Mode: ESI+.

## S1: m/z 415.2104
strong (>30%): 119.085 [C9H11+]
medium (5-30%): 91.061 104.060 107.085 [C8H11+] 109.022 111.050 115.058 117.067 120.092 129.049 132.932 135.081 [C9H11O+] 136.081 148.972 186.103 190.950 192.958 200.909 209.994 210.984 227.175 232.928 235.957 240.000 253.036 254.828 256.126 258.972 275.061 277.078 281.886 295.369 306.963 313.204 331.915 347.927
Identity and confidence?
Tentative composition C22H32NaO6+. Retention 7.7 min.
Ranked candidates for C22H32O6 [M+Na]+: CC(=O)OCC(=CC(=O)O)CCC1C(C=O)=CC(O)C2C(C)(C)CCCC12C 0.21; other 0.79

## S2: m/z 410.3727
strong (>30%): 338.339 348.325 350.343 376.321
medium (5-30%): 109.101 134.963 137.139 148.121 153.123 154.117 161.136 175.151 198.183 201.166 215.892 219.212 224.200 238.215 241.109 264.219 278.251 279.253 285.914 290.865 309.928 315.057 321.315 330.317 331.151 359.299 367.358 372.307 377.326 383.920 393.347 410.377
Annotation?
Neutral losses: NH3 to 393.347. Formula candidates: C24H48N3O2+ (score 0.82, explains 54%). If right, neutral C24H47N3O2, [M+H]+. Assuming C24H48N3O2+: assigned ions: 393.347 C24H45N2O2+, 350.343 C23H44NO+, 348.325 C23H42NO+, 338.339 C22H44NO+, 321.315 C22H41O+, 238.215 C15H28NO+, 224.200 C14H26NO+, 109.101 C8H13+. Retention 8.3 min.

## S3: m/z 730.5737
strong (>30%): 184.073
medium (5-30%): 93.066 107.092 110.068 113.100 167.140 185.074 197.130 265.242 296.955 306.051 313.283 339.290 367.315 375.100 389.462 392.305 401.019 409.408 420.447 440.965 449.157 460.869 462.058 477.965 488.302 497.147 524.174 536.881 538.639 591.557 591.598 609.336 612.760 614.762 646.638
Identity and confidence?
Tentative composition C41H81NO7P+. Retention 9.7 min.

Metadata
Study organism: Mus musculus
Acquired on: maXis
Preparation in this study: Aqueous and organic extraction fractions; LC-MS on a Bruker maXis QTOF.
Dataset: Mouse dataset
